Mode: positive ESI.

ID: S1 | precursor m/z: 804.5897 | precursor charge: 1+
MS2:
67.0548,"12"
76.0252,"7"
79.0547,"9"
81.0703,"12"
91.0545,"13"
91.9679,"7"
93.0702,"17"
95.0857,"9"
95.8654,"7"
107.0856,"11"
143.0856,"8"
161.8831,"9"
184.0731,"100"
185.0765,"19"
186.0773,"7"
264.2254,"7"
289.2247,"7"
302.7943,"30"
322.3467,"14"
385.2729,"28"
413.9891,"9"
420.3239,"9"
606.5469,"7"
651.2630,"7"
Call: Ion formula probably C47H83NO7P+. Likely class: Glycerophospholipids. Estimated probability 0.74. Retention 15.2 min. Energy setting: 30.
Peaks: 67.0548 C5H7+; 79.0547 C6H7+; 81.0703 C6H9+; 91.0545 C7H7+; 93.0702 C7H9+; 95.0857 C7H11+; 107.0856 C8H11+; 143.0856 C11H11+; 184.0731 C5H15NO4P+; 322.3467 C22H44N+; 385.2729 C18H42O6P+; 420.3239 C22H47NO4P+; 606.5469 C38H72NO4+

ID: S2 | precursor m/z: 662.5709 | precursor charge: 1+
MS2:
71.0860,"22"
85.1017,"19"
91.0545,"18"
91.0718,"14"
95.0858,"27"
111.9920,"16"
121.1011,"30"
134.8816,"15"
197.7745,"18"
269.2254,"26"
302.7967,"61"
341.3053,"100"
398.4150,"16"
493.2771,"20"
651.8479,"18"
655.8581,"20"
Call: C41H76NO5+; most likely C41H72O5 as [M+NH4]+. No structure assigned. Retention 15.2 min. Energy setting: 30.

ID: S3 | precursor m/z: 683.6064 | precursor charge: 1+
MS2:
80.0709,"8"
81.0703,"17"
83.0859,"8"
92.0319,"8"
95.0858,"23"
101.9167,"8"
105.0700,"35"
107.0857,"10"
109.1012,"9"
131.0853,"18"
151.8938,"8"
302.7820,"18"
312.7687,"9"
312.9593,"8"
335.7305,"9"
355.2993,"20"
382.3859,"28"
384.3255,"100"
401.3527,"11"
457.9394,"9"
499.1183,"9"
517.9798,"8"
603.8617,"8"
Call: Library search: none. No confident formula. Retention 15.2 min. Energy setting: 30.

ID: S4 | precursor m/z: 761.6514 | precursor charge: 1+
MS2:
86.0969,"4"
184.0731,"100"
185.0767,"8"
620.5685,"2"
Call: C43H90N2O6P+; most likely C43H89N2O6P as [M+H]+. No structure assigned. Estimated probability 0.88. The spectrum may be mixed. Retention 15.2 min. Energy setting: 30.
Peaks: 86.0969 C5H12N+; 184.0731 C5H15NO4P+

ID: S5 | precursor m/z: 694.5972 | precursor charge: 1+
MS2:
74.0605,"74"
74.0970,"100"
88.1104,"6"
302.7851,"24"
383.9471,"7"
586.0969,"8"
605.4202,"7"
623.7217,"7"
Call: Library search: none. Candidate ion formulas, none certain: C42H80NO6+ (score 0.85, explains 50%). The spectrum may be mixed. Retention 15.2 min. Energy setting: 30.

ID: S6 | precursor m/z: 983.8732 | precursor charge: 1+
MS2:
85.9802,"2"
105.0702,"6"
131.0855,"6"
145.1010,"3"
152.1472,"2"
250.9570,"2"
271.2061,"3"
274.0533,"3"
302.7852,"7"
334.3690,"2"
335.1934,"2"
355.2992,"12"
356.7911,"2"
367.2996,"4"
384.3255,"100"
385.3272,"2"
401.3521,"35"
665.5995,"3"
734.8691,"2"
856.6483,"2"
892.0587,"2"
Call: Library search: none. No confident formula. Retention 15.2 min. Energy setting: 30.

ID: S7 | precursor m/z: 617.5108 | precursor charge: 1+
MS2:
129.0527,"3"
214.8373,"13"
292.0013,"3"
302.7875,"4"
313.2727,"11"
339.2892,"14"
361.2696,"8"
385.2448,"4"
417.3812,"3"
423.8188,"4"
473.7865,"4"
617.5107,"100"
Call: Ion formula C37H70NaO5+; adduct and structure open. This ion alone may not settle the call. Retention 15.2 min. Energy setting: 30.

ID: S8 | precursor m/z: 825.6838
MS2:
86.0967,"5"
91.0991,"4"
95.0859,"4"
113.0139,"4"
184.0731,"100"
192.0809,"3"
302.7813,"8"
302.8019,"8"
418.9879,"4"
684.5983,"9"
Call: Likely the lipid SM 43:3;O2 (C48H93N2O6P, [M+H]+). Estimated probability 0.71. The spectrum may be mixed. Retention 15.2 min. Energy setting: 30.
Peaks: 86.0967 C5H12N+; 184.0731 C5H15NO4P+

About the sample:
Mass spectrometer: Thermo Q Exactive HF-X Orbitrap
Run type: pooled QC
Method: data-dependent MS2, positive mode
This injection: material: Hep3B Cells; chromatography: Reversed phase; Thermo Accucore C30 (150 x 2.1mm,2.6um)
Study: Hep3B PNPLA3 wild type and PNPLA3(I148M) lipidomics
